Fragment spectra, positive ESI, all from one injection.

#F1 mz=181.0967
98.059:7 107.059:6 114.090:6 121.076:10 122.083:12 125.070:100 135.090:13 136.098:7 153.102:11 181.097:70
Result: Composition C9H13N2O2+; not identified further. This scan alone may not settle the call. tR 3.6 min.

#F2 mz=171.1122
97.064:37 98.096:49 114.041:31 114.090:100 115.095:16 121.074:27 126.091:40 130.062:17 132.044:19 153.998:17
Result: Ion C8H15N2O2+, likely [M+H]+ of C8H14N2O2; structure open. tR 2.0 min.
Ranked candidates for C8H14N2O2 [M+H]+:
  2-methyl-5-propan-2-yl-2,5-dihydropyrazine-3,6-diol, CC1N=C(O)C(C(C)C)N=C1O: 0.14
  Levetiracetam, CCC(C(N)=O)N1CCCC1=O: 0.06
  O=CNCC12CCOC1CNC2: 0.04
  not listed: 0.76

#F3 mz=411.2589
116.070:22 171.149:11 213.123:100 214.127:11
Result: Main product ions: 213.123 C10H17N2O3+, 171.149 C9H19N2O+, 116.070 C5H10NO2+. [M+H]+ of C20H34N4O5; probably CC(C)C(N)C(=O)NC(C(=O)N1CCCC1C(=O)N1CCCC1C(=O)O)C(C)C or a near isomer. Likely class: Polypeptides. tR 2.6 min.
Ranked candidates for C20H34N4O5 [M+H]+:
  CC(C)C(N)C(=O)NC(C(=O)N1CCCC1C(=O)N1CCCC1C(=O)O)C(C)C: 0.78
  not listed: 0.22

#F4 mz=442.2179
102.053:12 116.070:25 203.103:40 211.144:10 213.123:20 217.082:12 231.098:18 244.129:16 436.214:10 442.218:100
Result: Small ions: 116.070 C5H10NO2+, 102.053 C4H8NO2+. tR 4.0 min.

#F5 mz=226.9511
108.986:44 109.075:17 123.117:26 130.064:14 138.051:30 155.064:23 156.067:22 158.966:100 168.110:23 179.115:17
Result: No confident match or formula. tR 1.5 min.

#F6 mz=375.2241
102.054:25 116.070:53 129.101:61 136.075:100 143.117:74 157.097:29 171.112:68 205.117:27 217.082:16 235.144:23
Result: Ion C16H31N4O6+, likely [M+H]+ of C16H30N4O6; structure open. tR 2.1 min.

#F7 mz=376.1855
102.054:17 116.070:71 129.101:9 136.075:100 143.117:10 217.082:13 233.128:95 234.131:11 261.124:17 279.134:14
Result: Assigned ions: 279.134 C14H19N2O4+, 261.124 C14H17N2O3+, 217.082 C8H13N2O5+, 136.075 C8H10NO+, 116.070 C5H10NO2+, 102.054 C4H8NO2+. [M+H]+ of C19H25N3O5; a weak lead is Pro-Tyr-Pro, O=C(NC(Cc1ccc(O)cc1)C(=O)N1CCCC1C(=O)O)C1CCCN1 or something close to it. tR 1.8 min.
Ranked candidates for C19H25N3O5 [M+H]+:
  Pro-Tyr-Pro, O=C(NC(Cc1ccc(O)cc1)C(=O)N1CCCC1C(=O)O)C1CCCN1: 0.70
  not listed: 0.30

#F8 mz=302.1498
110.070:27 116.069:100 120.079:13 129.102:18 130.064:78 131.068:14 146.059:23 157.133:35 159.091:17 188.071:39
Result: Ranked ion formulas (unconfirmed): C16H20N3O3+ (93% of fragment height). Small ions: 116.069 C5H10NO2+. tR 3.2 min.

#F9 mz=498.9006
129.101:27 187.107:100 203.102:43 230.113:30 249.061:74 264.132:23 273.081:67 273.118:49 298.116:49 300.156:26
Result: Unknown. tR 1.6 min.

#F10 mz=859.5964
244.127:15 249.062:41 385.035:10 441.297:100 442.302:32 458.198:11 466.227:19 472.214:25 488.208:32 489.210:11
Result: Tentative composition C52H84NaO8+. This scan alone may not settle the call. tR 1.6 min.
Ranked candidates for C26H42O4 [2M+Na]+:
  Diisononyl phthalate, CC(C)CCCCCCOC(=O)c1ccccc1C(=O)OCCCCCCC(C)C: 0.21
  bis(2,4-dimethylheptyl) benzene-1,2-dicarboxylate, CCCC(C)CC(C)COC(=O)c1ccccc1C(=O)OCC(C)CC(C)CCC: 0.08
  Bis(3,5,5-trimethylhexyl) phthalate, CC(CCOC(=O)c1ccccc1C(=O)OCCC(C)CC(C)(C)C)CC(C)(C)C: 0.07
  Dinonyl phthalate, CCCCCCCCCOC(=O)c1ccccc1C(=O)OCCCCCCCCC: 0.04
  bis(2,6-dimethylheptyl) benzene-1,2-dicarboxylate, CC(C)CCCC(C)COC(=O)c1ccccc1C(=O)OCC(C)CCCC(C)C: 0.03
  not listed: 0.57

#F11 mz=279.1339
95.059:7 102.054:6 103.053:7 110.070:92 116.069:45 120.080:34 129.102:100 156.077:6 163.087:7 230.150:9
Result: Ranked ion formulas (unconfirmed): C14H19N2O4+ (89% of fragment height). Small ions: 116.069 C5H10NO2+, 102.054 C4H8NO2+. tR 3.8 min.

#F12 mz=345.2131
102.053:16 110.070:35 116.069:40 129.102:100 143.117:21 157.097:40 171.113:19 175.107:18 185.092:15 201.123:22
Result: Ranked ion formulas (unconfirmed): C20H29N2O3+ (86% of fragment height). Small ions: 116.069 C5H10NO2+, 102.053 C4H8NO2+. tR 2.5 min.

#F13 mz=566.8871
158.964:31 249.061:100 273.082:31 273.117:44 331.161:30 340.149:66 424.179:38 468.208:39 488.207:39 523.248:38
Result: Likely salt cluster ion: C8O8F12Na5+. This scan alone may not settle the call. tR 1.6 min.

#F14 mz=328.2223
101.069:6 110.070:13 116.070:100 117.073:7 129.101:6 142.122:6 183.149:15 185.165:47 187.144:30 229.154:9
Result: [M+H]+ of C16H29N3O4; a weak lead is Ile-Val-Pro, CCC(C)C(N)C(=O)NC(C(=O)N1CCCC1C(=O)O)C(C)C or something close to it. Likely class: Carboxylic acids and derivatives. tR 3.2 min.
Ranked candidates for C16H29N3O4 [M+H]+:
  Val-Leu-Pro, CC(C)CC(NC(=O)C(N)C(C)C)C(=O)N1CCCC1C(=O)O: 0.11
  Val-Ile-Pro, CCC(C)C(NC(=O)C(N)C(C)C)C(=O)N1CCCC1C(=O)O: 0.10
  Ile-Val-Pro, CCC(C)C(N)C(=O)NC(C(=O)N1CCCC1C(=O)O)C(C)C: 0.05
  not listed: 0.74

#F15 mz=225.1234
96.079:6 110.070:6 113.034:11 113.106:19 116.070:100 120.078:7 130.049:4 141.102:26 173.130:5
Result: Ion C11H17N2O3+, likely [M+H]+ of C11H16N2O3; structure open. tR 2.0 min.

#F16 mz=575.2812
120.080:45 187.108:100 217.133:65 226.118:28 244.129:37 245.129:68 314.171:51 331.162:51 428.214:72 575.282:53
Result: [M+H]+ of C27H38N6O8; a weak lead is NC(=O)CCC(NC(=O)C1CCCN1C(=O)C1CCCN1C(=O)C(N)Cc1ccccc1)C(=O)NC(CO)C(=O)O or something close to it. Likely class: Polypeptides. This scan alone may not settle the call. tR 3.1 min.
Ranked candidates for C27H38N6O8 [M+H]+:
  NC(=O)CCC(NC(=O)C1CCCN1C(=O)C1CCCN1C(=O)C(N)Cc1ccccc1)C(=O)NC(CO)C(=O)O: 0.70
  not listed: 0.30

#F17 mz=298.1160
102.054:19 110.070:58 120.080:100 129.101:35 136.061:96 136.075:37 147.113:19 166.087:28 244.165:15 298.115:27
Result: Tentative composition C11H16N5O5+. This scan alone may not settle the call. tR 1.7 min.

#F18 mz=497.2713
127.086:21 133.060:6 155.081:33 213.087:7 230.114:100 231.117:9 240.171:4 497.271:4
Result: [M+H]+ of C22H36N6O7; a weak lead is CCC(C)C(NC(=O)C1CCCN1C(=O)CN)C(=O)N1CCCC1C(=O)NC(CC(N)=O)C(=O)O or something close to it. Likely class: Polypeptides. tR 3.5 min.
Ranked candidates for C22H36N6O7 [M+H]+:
  CCC(C)C(NC(=O)C1CCCN1C(=O)CN)C(=O)N1CCCC1C(=O)NC(CC(N)=O)C(=O)O: 0.30
  CC(C)CC(NC(=O)C1CCCN1C(=O)CN)C(=O)N1CCCC1C(=O)NC(CC(N)=O)C(=O)O (in silico): 0.10
  not listed: 0.60

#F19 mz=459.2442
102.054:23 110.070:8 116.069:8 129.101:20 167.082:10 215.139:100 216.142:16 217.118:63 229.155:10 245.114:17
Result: Small ions: 116.069 C5H10NO2+, 102.054 C4H8NO2+. tR 2.9 min.

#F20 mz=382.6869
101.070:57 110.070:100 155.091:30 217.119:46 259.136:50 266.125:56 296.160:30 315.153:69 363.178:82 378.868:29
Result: Small ions: 101.070 C4H9N2O+. tR 3.8 min.

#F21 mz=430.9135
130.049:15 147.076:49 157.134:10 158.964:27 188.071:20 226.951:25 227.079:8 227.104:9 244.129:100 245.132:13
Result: Likely salt cluster ion: C6O6F9Na4+. This scan alone may not settle the call. tR 1.6 min.

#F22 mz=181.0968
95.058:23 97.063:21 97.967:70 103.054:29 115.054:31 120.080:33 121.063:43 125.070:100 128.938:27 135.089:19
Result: Tentative composition C9H13N2O2+. Possibly formed in the source. tR 2.9 min.

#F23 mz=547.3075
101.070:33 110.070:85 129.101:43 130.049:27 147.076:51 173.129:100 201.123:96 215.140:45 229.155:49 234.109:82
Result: Small ions: 101.070 C4H9N2O+. tR 3.8 min.

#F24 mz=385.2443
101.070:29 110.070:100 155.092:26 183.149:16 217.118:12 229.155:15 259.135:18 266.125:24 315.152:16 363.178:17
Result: Main product ions: 155.092 C6H11N4O+, 110.070 C5H8N3+, 101.070 C4H9N2O+. Ion C18H33N4O5+, likely [M+H]+ of C18H32N4O5; structure open. tR 3.3 min.

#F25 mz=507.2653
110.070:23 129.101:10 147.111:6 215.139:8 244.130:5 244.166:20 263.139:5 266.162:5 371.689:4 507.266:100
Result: Unassigned. tR 3.6 min.

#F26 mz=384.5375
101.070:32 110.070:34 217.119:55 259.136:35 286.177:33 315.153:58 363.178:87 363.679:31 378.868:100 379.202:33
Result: Small ions: 101.070 C4H9N2O+. tR 3.5 min.

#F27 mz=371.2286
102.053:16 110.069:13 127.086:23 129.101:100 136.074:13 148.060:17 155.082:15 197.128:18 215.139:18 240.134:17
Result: Small ions: 102.053 C4H8NO2+. tR 3.1 min.

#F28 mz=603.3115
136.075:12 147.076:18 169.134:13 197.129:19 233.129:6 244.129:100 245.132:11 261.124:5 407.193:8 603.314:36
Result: [M+H]+ of C29H42N6O8; probably CC(C)C(N)C(=O)N1CCCC1C(=O)NC(Cc1ccc(O)cc1)C(=O)N1CCCC1C(=O)NC(CCC(N)=O)C(=O)O or a near isomer. Likely class: Polypeptides. tR 3.7 min.
Ranked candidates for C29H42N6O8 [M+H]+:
  CC(C)C(N)C(=O)N1CCCC1C(=O)NC(Cc1ccc(O)cc1)C(=O)N1CCCC1C(=O)NC(CCC(N)=O)C(=O)O: 0.78
  not listed: 0.22

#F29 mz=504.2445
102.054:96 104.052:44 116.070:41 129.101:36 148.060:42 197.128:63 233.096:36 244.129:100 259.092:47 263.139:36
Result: Small ions: 116.070 C5H10NO2+, 102.054 C4H8NO2+. tR 4.0 min.

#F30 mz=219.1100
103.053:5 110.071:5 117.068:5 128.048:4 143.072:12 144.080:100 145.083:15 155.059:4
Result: Tentative composition C12H15N2O2+. This scan alone may not settle the call. tR 2.7 min.

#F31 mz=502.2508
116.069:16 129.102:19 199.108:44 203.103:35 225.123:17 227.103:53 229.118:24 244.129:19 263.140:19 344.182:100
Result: Fragment formulas: 203.103 C8H15N2O4+, 199.108 C9H15N2O3+. Ion C21H36N5O9+, likely [M+H]+ of C21H35N5O9; structure open. tR 2.1 min.
Ranked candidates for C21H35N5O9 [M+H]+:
  CC(N)C(=O)NC(CO)C(=O)N1CCCC1C(=O)NC(CCC(=O)O)C(=O)NC(C(=O)O)C(C)C (in silico): 0.10
  not listed: 0.90

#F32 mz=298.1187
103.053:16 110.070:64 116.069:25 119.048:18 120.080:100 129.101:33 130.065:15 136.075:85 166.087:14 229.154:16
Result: Ranked ion formulas (unconfirmed): C13H20N3O3S+ (89% of fragment height). Small ions: 116.069 C5H10NO2+. tR 2.2 min.

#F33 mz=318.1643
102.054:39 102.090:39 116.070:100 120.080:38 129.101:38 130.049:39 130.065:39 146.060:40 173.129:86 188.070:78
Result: Small ions: 116.070 C5H10NO2+, 102.054 C4H8NO2+. tR 3.0 min.

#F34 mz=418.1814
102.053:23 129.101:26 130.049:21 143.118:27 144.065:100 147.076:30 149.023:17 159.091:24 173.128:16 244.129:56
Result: Small ions: 102.053 C4H8NO2+. tR 2.2 min.

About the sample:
Sample origin: Photorhabdus or Xenorhabdus
Instrument: impact
Preparation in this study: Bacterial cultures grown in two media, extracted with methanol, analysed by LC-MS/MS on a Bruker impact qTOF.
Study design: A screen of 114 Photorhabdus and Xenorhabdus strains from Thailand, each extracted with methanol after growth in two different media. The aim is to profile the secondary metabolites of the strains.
Sample: method: Bruker impact qTOF LC-MS/MS; extract: methanol; material: bacterial culture extract
Project: PhotoXeno Thai screen
Tags: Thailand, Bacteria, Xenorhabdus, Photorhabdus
